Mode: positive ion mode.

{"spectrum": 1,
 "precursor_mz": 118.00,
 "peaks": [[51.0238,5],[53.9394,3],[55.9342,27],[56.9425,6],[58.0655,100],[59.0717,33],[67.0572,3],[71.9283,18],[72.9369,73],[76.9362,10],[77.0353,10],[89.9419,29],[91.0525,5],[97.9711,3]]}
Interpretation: Likely inorganic or metal-containing ion. Estimated probability 0.80. tR 5.6 min.

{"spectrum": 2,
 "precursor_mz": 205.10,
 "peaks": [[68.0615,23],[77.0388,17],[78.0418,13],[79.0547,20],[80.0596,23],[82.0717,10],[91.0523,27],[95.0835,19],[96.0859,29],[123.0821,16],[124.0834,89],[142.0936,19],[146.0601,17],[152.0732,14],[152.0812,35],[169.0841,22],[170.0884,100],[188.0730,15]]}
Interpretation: Likely inorganic or metal-containing ion. This scan alone may not settle the call. Estimated probability 0.78. tR 5.6 min.

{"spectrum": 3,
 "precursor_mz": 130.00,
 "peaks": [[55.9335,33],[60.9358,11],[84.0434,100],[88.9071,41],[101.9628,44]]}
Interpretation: Likely inorganic or metal-containing ion. This scan alone may not settle the call. Estimated probability 0.78. tR 5.6 min.

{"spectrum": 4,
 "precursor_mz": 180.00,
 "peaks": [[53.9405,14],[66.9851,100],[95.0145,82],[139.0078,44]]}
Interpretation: Likely inorganic or metal-containing ion. This scan alone may not settle the call. Estimated probability 0.78. tR 5.6 min.

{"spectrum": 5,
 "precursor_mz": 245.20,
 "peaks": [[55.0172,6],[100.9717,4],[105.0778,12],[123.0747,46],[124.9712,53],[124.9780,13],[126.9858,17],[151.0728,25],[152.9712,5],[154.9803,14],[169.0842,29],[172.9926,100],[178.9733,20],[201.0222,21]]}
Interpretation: Likely inorganic or metal-containing ion. This scan alone may not settle the call. Estimated probability 0.78. tR 5.6 min.

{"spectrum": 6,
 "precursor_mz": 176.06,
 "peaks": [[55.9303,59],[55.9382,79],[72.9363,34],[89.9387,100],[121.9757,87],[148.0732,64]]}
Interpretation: Likely inorganic or metal-containing ion. This scan alone may not settle the call. Estimated probability 0.78. tR 5.6 min.

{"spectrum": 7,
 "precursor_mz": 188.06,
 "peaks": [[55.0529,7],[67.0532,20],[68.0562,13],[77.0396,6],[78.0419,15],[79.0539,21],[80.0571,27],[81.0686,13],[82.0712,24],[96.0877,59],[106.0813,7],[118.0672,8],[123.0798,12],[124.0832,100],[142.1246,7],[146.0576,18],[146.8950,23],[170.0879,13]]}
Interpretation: Likely inorganic or metal-containing ion. This scan alone may not settle the call. Estimated probability 0.78. tR 5.6 min.

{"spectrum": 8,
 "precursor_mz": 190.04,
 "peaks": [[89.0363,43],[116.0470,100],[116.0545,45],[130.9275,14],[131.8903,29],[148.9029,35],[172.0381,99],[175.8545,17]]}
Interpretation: Likely inorganic or metal-containing ion. This scan alone may not settle the call. Estimated probability 0.78. tR 5.6 min.

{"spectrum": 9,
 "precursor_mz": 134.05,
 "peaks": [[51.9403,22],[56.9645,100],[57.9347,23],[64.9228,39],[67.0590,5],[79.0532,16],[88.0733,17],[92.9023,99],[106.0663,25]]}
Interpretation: Likely inorganic or metal-containing ion. This scan alone may not settle the call. Estimated probability 0.78. tR 5.6 min.

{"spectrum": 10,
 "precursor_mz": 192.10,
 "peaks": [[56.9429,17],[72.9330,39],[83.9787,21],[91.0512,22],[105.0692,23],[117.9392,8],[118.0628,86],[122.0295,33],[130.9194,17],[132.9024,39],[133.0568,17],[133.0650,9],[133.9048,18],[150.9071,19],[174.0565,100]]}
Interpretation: Likely inorganic or metal-containing ion. This scan alone may not settle the call. Estimated probability 0.78. The spectrum may be mixed. tR 5.6 min.

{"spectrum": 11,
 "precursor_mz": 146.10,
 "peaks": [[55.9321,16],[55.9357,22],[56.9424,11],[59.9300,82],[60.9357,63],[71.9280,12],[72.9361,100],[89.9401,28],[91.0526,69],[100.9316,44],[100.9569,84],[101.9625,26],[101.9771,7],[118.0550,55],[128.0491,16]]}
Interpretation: Likely inorganic or metal-containing ion. Estimated probability 0.80. tR 5.6 min.

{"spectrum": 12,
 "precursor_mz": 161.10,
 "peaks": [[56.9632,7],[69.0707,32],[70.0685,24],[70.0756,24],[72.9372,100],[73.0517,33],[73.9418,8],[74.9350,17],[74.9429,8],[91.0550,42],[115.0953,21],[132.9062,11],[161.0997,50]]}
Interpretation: Likely inorganic or metal-containing ion. This scan alone may not settle the call. Estimated probability 0.78. tR 5.6 min.

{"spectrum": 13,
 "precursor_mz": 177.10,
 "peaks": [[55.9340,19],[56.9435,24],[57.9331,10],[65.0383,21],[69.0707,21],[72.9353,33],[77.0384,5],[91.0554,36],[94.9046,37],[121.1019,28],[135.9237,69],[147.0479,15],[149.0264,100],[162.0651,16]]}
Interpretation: Likely inorganic or metal-containing ion. This scan alone may not settle the call. Estimated probability 0.78. tR 5.6 min.

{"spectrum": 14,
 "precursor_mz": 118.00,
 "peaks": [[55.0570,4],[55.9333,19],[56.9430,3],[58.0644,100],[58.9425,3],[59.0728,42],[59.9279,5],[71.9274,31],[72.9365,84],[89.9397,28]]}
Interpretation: Likely inorganic or metal-containing ion. Estimated probability 0.80. tR 5.6 min.

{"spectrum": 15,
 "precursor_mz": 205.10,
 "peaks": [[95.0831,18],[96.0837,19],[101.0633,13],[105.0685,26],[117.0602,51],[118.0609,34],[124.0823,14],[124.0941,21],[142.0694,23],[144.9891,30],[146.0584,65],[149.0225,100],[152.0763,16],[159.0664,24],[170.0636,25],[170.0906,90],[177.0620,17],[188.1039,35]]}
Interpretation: Likely inorganic or metal-containing ion. This scan alone may not settle the call. Estimated probability 0.78. tR 5.6 min.

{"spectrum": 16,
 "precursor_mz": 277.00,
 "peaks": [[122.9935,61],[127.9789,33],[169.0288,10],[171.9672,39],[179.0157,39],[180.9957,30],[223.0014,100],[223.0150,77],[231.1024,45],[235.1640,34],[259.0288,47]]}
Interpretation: Likely inorganic or metal-containing ion. This scan alone may not settle the call. Estimated probability 0.78. tR 5.6 min.

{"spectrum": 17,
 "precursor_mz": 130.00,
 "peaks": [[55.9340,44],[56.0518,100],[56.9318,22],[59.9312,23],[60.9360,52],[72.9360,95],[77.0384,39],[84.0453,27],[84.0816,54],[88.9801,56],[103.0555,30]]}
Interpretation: Likely inorganic or metal-containing ion. This scan alone may not settle the call. Estimated probability 0.78. tR 5.6 min.

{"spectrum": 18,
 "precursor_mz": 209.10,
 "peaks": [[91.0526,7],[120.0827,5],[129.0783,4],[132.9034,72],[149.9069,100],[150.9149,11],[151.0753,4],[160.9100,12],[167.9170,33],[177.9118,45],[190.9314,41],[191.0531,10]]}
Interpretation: Likely inorganic or metal-containing ion. Estimated probability 0.80. tR 5.6 min.

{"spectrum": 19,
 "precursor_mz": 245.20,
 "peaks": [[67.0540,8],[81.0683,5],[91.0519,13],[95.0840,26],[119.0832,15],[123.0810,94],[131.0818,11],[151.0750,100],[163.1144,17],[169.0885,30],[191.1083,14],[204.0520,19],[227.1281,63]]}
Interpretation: Likely inorganic or metal-containing ion. This scan alone may not settle the call. Estimated probability 0.78. tR 5.6 min.

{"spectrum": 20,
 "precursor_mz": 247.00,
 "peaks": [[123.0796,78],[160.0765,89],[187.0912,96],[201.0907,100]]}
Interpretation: Likely inorganic or metal-containing ion. This scan alone may not settle the call. Estimated probability 0.78. tR 5.6 min.

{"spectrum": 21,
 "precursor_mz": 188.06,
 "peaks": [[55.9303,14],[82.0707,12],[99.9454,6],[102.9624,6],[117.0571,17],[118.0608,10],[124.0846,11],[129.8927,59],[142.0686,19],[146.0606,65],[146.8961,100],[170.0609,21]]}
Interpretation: Likely inorganic or metal-containing ion. This scan alone may not settle the call. Estimated probability 0.78. tR 5.6 min.

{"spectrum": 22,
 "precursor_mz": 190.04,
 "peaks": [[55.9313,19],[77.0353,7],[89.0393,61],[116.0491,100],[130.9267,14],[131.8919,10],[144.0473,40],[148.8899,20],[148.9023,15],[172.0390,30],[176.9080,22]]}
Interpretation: Likely inorganic or metal-containing ion. This scan alone may not settle the call. Estimated probability 0.78. tR 5.6 min.

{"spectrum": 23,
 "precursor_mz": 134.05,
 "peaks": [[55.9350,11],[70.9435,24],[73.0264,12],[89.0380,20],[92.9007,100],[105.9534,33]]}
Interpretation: Likely inorganic or metal-containing ion. Estimated probability 0.80. tR 5.6 min.

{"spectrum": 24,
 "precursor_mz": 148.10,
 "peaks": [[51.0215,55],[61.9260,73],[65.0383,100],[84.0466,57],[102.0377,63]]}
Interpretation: Likely inorganic or metal-containing ion. This scan alone may not settle the call. Estimated probability 0.78. tR 5.6 min.

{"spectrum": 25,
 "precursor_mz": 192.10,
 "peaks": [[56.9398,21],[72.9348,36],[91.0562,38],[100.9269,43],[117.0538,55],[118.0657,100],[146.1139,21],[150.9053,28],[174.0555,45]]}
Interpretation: Likely inorganic or metal-containing ion. This scan alone may not settle the call. Estimated probability 0.78. tR 5.6 min.

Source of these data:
Species: Mus musculus
Instrument: ABI Sciex 5600 TripleTOF
Preparation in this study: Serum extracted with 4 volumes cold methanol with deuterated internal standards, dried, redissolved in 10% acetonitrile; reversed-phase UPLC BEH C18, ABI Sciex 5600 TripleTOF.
Treatment: none (chow diet)
Genotype: wild type
Material: serum
Sample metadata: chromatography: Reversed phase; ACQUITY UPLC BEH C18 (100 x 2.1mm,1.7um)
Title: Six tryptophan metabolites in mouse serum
